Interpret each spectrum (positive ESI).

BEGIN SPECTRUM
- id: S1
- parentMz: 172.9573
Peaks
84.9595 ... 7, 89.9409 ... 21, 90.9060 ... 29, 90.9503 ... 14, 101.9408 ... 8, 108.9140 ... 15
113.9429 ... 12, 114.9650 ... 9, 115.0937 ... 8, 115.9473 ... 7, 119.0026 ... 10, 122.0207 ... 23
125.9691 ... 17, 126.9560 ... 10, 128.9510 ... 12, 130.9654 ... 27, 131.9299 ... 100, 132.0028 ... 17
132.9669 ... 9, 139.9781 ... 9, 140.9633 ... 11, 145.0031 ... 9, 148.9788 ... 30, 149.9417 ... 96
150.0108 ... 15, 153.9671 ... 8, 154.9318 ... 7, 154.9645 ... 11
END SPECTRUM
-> Likely inorganic or metal-containing ion. Estimated probability 0.65. It comes off at 13.9 min.

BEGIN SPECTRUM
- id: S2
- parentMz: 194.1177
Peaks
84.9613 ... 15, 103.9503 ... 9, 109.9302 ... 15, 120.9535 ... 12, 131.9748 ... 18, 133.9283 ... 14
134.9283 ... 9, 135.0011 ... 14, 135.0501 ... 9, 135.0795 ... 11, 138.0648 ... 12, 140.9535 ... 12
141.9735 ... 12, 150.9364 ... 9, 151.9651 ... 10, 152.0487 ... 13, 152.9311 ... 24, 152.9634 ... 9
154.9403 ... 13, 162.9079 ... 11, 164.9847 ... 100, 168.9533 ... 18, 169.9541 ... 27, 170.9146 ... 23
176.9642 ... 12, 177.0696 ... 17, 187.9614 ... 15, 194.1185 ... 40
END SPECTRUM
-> Ion formula probably C11H16NO2+. Some main peaks are unassigned, so the spectrum may be mixed. It comes off at 13.9 min.

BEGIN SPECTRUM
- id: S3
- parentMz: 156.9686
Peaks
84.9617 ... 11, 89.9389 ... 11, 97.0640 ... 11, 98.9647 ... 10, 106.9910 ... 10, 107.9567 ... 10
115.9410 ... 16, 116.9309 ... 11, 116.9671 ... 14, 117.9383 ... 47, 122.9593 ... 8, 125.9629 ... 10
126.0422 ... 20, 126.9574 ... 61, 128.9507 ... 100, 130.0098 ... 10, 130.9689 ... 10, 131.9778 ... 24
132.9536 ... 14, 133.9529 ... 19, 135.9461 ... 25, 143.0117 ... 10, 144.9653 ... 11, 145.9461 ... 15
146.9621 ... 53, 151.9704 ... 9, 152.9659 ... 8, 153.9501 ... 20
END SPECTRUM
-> Likely inorganic or metal-containing ion. Estimated probability 0.65. It comes off at 13.9 min.

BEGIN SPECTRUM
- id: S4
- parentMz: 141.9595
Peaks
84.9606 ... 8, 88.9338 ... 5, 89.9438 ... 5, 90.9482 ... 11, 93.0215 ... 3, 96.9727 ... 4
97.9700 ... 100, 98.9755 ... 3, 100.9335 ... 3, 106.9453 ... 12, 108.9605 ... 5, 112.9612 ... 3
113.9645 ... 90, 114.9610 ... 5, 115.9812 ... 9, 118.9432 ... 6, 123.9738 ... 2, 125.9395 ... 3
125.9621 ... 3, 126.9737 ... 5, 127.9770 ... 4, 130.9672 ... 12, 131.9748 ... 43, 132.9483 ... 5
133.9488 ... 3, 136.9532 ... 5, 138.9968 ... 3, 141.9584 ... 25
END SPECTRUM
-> Likely inorganic or metal-containing ion. Estimated probability 0.80. It comes off at 13.9 min.

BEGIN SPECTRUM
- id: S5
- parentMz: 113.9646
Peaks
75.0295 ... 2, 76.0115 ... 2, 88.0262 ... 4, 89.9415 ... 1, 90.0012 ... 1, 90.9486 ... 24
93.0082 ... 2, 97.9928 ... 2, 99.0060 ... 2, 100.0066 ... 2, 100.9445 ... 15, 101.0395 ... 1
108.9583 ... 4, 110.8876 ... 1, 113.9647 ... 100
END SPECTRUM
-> Reads as iron adduct ion (FeC2H4NO+). Estimated probability 0.96. It comes off at 13.9 min.

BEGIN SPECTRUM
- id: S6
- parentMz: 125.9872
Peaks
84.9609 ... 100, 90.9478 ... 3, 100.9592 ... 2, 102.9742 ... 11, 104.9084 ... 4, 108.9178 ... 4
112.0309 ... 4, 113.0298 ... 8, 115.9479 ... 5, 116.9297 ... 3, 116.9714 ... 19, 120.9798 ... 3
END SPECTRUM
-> Likely inorganic or metal-containing ion. Estimated probability 0.80. It comes off at 13.9 min.

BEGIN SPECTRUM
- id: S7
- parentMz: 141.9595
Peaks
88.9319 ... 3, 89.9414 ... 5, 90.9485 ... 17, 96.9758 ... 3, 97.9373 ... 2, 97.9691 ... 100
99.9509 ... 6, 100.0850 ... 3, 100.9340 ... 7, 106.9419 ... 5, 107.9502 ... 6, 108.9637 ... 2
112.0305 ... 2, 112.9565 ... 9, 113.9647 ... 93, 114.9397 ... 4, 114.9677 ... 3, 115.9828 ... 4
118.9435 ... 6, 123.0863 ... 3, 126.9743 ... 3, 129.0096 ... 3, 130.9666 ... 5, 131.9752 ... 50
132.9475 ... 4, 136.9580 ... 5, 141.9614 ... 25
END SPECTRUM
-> Likely inorganic or metal-containing ion. Estimated probability 0.80. It comes off at 14.0 min.

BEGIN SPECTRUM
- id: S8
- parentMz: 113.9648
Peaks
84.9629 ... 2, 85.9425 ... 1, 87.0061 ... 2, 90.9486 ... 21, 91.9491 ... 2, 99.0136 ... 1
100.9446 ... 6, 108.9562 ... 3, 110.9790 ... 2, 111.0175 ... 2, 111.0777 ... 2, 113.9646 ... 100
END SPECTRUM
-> Reads as iron adduct ion (FeC2H4NO+). Estimated probability 0.96. It comes off at 14.0 min.

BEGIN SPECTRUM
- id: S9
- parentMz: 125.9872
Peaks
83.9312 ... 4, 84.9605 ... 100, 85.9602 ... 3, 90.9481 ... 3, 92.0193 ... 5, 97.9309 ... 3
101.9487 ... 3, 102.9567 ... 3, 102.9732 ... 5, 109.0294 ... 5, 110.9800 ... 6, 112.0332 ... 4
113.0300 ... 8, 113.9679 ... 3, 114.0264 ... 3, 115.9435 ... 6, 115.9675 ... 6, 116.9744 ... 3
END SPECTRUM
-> Likely inorganic or metal-containing ion. Estimated probability 0.80. It comes off at 14.0 min.

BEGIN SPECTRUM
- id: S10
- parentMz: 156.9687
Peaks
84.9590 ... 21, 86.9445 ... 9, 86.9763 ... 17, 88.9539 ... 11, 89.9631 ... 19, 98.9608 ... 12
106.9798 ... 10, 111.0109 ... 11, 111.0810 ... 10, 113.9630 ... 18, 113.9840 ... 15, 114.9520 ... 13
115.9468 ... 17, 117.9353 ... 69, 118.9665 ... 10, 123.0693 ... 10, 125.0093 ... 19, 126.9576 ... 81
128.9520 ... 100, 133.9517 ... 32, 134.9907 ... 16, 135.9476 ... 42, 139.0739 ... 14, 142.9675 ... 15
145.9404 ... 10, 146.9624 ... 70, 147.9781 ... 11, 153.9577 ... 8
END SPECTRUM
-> Likely inorganic or metal-containing ion. Estimated probability 0.65. It comes off at 14.0 min.

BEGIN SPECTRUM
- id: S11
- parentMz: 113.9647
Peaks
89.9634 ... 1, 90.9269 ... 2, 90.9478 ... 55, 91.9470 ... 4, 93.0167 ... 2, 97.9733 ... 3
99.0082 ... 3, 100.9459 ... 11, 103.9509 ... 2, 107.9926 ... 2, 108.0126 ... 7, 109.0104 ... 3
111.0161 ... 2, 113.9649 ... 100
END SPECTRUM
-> Likely inorganic or metal-containing ion. Estimated probability 0.80. It comes off at 14.0 min.

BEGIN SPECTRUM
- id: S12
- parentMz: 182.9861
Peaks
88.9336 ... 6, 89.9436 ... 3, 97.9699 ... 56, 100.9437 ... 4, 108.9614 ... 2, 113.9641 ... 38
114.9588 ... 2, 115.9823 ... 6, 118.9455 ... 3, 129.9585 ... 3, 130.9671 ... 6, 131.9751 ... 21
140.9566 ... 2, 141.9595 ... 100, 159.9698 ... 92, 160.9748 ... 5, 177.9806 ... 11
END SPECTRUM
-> Likely inorganic or metal-containing ion. Estimated probability 0.80. It comes off at 14.0 min.

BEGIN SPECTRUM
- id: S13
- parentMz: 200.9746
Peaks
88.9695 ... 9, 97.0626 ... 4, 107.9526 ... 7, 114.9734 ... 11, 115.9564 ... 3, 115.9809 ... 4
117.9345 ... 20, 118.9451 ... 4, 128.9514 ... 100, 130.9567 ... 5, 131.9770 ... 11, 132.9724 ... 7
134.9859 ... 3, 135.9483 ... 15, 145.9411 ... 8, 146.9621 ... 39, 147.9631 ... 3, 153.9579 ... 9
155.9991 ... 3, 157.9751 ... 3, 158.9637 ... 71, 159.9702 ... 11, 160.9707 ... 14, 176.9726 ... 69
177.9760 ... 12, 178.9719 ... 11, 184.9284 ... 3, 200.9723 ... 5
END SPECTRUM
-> Likely inorganic or metal-containing ion. Estimated probability 0.80. It comes off at 14.0 min.

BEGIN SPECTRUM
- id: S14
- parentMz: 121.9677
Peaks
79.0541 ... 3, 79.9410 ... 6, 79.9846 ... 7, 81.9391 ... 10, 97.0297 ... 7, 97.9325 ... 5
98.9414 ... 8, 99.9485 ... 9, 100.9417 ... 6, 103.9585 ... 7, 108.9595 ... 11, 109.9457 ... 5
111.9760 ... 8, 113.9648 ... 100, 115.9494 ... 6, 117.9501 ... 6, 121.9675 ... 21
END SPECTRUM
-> Likely inorganic or metal-containing ion. A better scan would help confirm this. Estimated probability 0.73. It comes off at 14.0 min.

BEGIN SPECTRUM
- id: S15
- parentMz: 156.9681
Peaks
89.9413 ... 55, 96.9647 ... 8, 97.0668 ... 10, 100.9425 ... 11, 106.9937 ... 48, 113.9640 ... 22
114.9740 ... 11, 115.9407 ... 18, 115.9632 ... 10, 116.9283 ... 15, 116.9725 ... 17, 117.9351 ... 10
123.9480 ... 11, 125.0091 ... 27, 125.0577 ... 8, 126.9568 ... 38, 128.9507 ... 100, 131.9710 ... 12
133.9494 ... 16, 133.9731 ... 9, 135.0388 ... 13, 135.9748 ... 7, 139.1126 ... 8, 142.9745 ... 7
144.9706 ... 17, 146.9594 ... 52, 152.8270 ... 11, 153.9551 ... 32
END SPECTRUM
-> Likely inorganic or metal-containing ion. Estimated probability 0.65. It comes off at 14.0 min.

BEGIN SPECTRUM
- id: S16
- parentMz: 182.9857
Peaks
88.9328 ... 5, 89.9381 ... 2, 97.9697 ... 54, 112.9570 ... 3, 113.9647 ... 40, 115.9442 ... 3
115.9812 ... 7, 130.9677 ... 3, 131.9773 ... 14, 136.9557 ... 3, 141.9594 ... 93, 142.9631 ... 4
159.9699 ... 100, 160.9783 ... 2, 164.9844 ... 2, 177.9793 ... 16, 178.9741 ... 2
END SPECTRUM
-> Likely inorganic or metal-containing ion. Estimated probability 0.80. It comes off at 14.1 min.

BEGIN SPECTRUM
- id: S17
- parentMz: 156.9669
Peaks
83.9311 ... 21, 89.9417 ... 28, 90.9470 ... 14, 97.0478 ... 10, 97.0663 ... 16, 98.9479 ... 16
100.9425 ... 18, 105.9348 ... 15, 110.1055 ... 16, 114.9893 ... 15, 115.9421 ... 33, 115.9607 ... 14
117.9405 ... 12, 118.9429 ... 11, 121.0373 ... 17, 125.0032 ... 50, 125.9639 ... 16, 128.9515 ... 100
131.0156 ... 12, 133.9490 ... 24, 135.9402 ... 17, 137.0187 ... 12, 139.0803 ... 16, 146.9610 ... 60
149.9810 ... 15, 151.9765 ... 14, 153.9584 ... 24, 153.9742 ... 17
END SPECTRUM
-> Likely inorganic or metal-containing ion. Estimated probability 0.65. It comes off at 14.1 min.

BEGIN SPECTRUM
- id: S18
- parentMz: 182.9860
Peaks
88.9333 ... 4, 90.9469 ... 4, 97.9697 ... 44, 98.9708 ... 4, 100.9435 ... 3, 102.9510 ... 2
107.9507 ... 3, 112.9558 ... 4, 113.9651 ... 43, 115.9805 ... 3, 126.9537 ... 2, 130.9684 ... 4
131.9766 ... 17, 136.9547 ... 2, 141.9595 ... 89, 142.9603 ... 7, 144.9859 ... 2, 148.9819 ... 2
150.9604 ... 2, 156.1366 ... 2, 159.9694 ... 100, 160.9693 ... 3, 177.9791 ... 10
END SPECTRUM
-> Likely inorganic or metal-containing ion. Estimated probability 0.80. It comes off at 14.1 min.

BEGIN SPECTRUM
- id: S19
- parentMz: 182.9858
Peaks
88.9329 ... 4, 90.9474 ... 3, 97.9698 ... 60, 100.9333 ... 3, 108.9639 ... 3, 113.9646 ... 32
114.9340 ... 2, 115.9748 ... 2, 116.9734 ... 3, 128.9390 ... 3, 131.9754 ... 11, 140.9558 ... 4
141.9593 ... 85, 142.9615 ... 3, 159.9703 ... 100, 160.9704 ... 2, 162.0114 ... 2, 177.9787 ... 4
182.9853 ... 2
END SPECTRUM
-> Likely inorganic or metal-containing ion. Estimated probability 0.80. It comes off at 14.1 min.

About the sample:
Organism: Mus musculus
Mass spectrometer: maXis 4G
Preparation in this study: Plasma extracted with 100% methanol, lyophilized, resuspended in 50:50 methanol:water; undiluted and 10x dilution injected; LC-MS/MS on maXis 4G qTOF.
Dose: undiluted
Setting: specific-pathogen-free
Extract: methanol
Material: portal vein blood plasma
Title: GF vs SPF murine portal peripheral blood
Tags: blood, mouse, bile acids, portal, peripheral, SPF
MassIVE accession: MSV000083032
